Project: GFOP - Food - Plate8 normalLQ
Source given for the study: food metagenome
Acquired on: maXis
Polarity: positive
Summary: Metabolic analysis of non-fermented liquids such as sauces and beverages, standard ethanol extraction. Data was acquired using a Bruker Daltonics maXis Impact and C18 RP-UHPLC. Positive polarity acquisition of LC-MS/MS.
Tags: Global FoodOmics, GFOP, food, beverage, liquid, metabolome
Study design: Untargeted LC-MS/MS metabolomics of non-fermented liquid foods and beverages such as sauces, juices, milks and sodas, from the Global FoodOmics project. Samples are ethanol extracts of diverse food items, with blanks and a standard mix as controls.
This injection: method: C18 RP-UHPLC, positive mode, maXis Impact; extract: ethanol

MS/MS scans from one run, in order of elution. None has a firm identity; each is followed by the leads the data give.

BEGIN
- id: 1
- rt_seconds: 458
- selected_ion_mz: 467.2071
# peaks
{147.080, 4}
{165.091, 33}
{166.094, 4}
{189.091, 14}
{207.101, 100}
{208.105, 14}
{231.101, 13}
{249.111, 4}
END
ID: Ranked ion formulas (unconfirmed): C19H35N2O9S+ 0.15. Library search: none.

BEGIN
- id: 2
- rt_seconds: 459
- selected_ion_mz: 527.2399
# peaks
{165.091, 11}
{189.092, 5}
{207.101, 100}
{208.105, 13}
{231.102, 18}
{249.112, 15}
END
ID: Fragments with one fitting formula: 165.091 C10H13O2+. Ranked ion formulas (unconfirmed): C28H35N2O8+ 0.27. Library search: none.

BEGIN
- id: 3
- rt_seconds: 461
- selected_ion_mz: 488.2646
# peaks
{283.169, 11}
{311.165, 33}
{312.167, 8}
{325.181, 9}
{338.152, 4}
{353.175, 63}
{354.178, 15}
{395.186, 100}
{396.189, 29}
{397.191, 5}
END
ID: Ion formula probably C27H38NO7+.
Peak formulas, by exact mass: 395.186: C24H27O5+ | 353.175: C22H25O4+ | 325.181: C21H25O3+ | 311.165: C20H23O3+ | 283.169: C19H23O2+

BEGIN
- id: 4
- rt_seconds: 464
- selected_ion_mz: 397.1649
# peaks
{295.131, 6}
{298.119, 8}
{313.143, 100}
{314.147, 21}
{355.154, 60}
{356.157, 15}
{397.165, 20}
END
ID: Ion formula probably C23H25O6+.
Peak formulas, by exact mass: 397.165: C23H25O6+ precursor | 355.154: C21H23O5+ | 313.143: C19H21O4+ | 295.131: C19H19O3+

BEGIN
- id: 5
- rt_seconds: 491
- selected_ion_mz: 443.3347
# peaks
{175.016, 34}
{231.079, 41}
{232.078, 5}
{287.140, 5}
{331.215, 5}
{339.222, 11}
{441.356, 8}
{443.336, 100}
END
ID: Composition C23H48NaO6+; not identified further. This ion alone may not settle the call.

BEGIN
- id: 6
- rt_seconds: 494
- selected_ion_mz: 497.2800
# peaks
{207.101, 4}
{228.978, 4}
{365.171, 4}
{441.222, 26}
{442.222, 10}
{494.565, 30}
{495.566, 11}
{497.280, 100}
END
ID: Composition C28H43NaO4P+; not identified further. This ion alone may not settle the call.

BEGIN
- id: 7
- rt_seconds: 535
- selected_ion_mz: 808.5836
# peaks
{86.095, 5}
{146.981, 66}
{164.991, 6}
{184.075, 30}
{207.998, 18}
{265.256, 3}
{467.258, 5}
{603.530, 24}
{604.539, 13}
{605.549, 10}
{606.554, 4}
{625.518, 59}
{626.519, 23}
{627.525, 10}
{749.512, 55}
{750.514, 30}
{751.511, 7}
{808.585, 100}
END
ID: Composition C44H84NNaO8P+; not identified further. Likely class: Glycerophospholipids.
Peak formulas, by exact mass: 808.585: C44H84NNaO8P+ precursor | 751.511: C40H75NNaO8P+• | 750.514: C41H76NaO8P+• | 749.512: C41H75NaO8P+ | 603.530: C37H72NaO4+ | 207.998: C3H8NNaO6P+ | 184.075: C12H10NO+ | 146.981: C2H5NaO4P+ | 86.095: C5H12N+

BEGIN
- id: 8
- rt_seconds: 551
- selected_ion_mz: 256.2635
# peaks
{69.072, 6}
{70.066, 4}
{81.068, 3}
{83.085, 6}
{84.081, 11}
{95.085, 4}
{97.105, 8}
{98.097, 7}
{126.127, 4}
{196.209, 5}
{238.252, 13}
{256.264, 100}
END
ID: C16H34NO+; most likely C16H33NO as [M+H]+. No structure assigned. A better scan would help confirm this.
Peak formulas, by exact mass: 256.264: C16H34NO+ precursor | 238.252: C16H32N+ | 126.127: C8H16N+ | 98.097: C6H12N+ | 95.085: C7H11+ | 84.081: C5H10N+ | 83.085: C6H11+
